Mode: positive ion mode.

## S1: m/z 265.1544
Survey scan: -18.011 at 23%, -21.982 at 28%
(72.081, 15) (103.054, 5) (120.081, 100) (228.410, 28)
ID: Likely Phenylalanylvaline, CC(C)C(NC(=O)C(N)Cc1ccccc1)C(=O)O or a close isomer (C14H20N2O3, [M+H]+). Likely class: Carboxylic acids and derivatives. Retention time: 1.3 min. Collision energy 50.
Ranked candidates for C14H20N2O3 [M+H]+: Phenylalanylvaline, CC(C)C(NC(=O)C(N)Cc1ccccc1)C(=O)O (0.79) | other (0.21)
Peak assignments: m/z 120.081 C8H10N+ | m/z 103.054 C8H7+ | m/z 72.081 C4H10N+

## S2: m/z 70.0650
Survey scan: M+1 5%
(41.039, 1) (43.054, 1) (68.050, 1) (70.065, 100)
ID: Ion formula C4H8N+; adduct and structure open. Retention time: 1.3 min. Collision energy 50.
Peak assignments: m/z 70.065 C4H8N+ precursor | m/z 43.054 C3H7+ loss of HCN | m/z 41.039 C3H5+ loss of CH3N

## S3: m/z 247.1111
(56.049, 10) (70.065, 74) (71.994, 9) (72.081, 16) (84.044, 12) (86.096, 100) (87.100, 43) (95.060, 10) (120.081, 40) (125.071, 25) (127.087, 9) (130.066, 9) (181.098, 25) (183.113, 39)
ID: Tentative composition C10H19N2O3S+. The spectrum may be mixed. Retention time: 1.4 min. Collision energy 50.
Peak assignments: m/z 183.113 C9H15N2O2+ loss of CH4OS | m/z 181.098 C9H13N2O2+ loss of CH6OS | m/z 127.087 C6H11N2O+ | m/z 125.071 C6H9N2O+ | m/z 120.081 C8H10N+ | m/z 95.060 C5H7N2+ | m/z 86.096 C5H12N+ | m/z 84.044 C4H6NO+ | m/z 72.081 C4H10N+ | m/z 70.065 C4H8N+ | m/z 56.049 C3H6N+

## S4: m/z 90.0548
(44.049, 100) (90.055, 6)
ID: Ion formula C3H8NO2+; adduct and structure open. This scan alone may not settle the call. Retention time: 1.4 min. Collision energy 50.
Ranked candidates for C3H7NO2 [M+H]+: Alanine, CC(N)C(=O)O (0.10) | beta-Alanine, NCCC(=O)O (0.04) | Sarcosine, CNCC(=O)O (0.03) | other (0.83)
Peak assignments: m/z 90.055 C3H8NO2+ precursor | m/z 44.049 C2H6N+ loss of CH2O2

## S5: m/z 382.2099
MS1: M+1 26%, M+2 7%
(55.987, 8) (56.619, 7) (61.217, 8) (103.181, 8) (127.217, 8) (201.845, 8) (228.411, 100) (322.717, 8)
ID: Ion formula C17H33KN3O4+; adduct and structure open. This ion alone may not settle the call. Much of the strong signal is not assigned to this ion. Retention time: 1.3 min. Collision energy 50.

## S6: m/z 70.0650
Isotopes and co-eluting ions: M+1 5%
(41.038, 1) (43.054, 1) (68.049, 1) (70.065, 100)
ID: Ion formula C4H8N+; adduct and structure open. Retention time: 1.4 min. Collision energy 50.
Peak assignments: m/z 70.065 C4H8N+ precursor | m/z 43.054 C3H7+ loss of HCN | m/z 41.038 C3H5+ loss of CH3N

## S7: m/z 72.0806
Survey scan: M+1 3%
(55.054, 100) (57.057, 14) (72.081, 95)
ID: Ion formula C4H10N+; adduct and structure open. Retention time: 1.3 min. Collision energy 50.
Peak assignments: m/z 72.081 C4H10N+ precursor | m/z 55.054 C4H7+ loss of NH3

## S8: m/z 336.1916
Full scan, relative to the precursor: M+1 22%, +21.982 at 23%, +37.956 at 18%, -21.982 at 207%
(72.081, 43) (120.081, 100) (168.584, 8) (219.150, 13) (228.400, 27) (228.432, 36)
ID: C17H26N3O4+; most likely C17H25N3O4 as [M+H]+. No structure assigned. Retention time: 1.4 min. Collision energy 50.
Ranked candidates for C17H25N3O4 [M+H]+: Phe-Val-Ala, CC(NC(=O)C(NC(=O)C(N)Cc1ccccc1)C(C)C)C(=O)O (0.12) | Val-Phe-Ala, CC(NC(=O)C(Cc1ccccc1)NC(=O)C(N)C(C)C)C(=O)O (0.08) | other (0.80)
Peak assignments: m/z 120.081 C8H10N+ | m/z 72.081 C4H10N+

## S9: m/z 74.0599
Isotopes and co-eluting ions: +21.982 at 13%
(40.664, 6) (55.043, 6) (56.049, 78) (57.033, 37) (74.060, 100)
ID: C3H8NO+; most likely C3H7NO as [M+H]+. No structure assigned. Retention time: 1.3 min. Collision energy 50.
Ranked candidates for C3H7NO [M+H]+: Propanamide, CCC(N)=O (0.35) | 2-aminoprop-2-en-1-ol, C=C(N)CO (0.12) | Acetone oxime, CC(C)=NO (0.09) | other (0.44)
Peak assignments: m/z 74.060 C3H8NO+ precursor | m/z 57.033 C3H5O+ loss of NH3 | m/z 56.049 C3H6N+ loss of H2O

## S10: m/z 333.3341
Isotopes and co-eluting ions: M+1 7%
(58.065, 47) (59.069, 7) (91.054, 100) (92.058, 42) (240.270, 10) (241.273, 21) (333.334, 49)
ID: Likely Benzyl-dimethyl-tetradecylammonium, CCCCCCCCCCCCCC[N+](C)(C)Cc1ccccc1 or a close isomer (C23H42N, [M]+). Likely class: Benzene and substituted derivatives. What was isolated is the M+1 isotope of that ion. Retention time: 1.4 min. Collision energy 50.

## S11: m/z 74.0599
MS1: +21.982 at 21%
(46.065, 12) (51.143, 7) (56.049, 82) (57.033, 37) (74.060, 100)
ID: C3H8NO+; most likely C3H7NO as [M+H]+. No structure assigned. Retention time: 1.4 min. Collision energy 50.
Ranked candidates for C3H7NO [M+H]+: Aminoacetone, CC(=O)CN (0.39) | Propanamide, CCC(N)=O (0.09) | 2-aminoprop-2-en-1-ol, C=C(N)CO (0.03) | other (0.49)
Peak assignments: m/z 74.060 C3H8NO+ precursor | m/z 57.033 C3H5O+ loss of NH3 | m/z 56.049 C3H6N+ loss of H2O | m/z 46.065 C2H8N+ loss of CO

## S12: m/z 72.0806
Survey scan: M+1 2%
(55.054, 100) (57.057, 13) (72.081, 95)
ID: Ion formula C4H10N+; adduct and structure open. Possibly formed in the source. Retention time: 1.4 min. Collision energy 50.
Peak assignments: m/z 72.081 C4H10N+ precursor | m/z 55.054 C4H7+ loss of NH3

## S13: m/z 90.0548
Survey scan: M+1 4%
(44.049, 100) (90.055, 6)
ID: C3H8NO2+; most likely C3H7NO2 as [M+H]+. No structure assigned. This scan alone may not settle the call. Retention time: 1.3 min. Collision energy 50.
Ranked candidates for C3H7NO2 [M+H]+: Alanine, CC(N)C(=O)O (0.28) | other (0.72)
Peak assignments: m/z 90.055 C3H8NO2+ precursor | m/z 44.049 C2H6N+ loss of CH2O2

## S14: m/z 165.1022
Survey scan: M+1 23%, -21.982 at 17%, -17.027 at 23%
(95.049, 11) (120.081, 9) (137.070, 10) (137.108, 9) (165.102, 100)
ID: C9H13N2O+; most likely C9H12N2O as [M+H]+. No structure assigned. Retention time: 1.3 min. Collision energy 50.
Peak assignments: m/z 165.102 C9H13N2O+ precursor | m/z 137.108 C8H13N2+ loss of CO | m/z 137.070 C7H9N2O+ loss of C2H4 | m/z 120.081 C8H10N+ loss of CH3NO | m/z 95.049 C6H7O+ loss of C3H6N2

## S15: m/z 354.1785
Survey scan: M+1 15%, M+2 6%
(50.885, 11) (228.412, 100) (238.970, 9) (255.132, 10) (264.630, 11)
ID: Ion formula C15H29KN3O4+; adduct and structure open. This ion alone may not settle the call. Much of the strong signal is not assigned to this ion. Retention time: 1.3 min. Collision energy 50.

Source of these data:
Organism: Escherichia coli
Acquired on: Thermo Orbitrap Exploris 240
Strain: clinical isolate
Material: culture supernatant
Dose: 4x MIC
Time: 2 h
Sample: timepoint: 2h; treatment: 4MIC CZA - 0MIC TGC
Title: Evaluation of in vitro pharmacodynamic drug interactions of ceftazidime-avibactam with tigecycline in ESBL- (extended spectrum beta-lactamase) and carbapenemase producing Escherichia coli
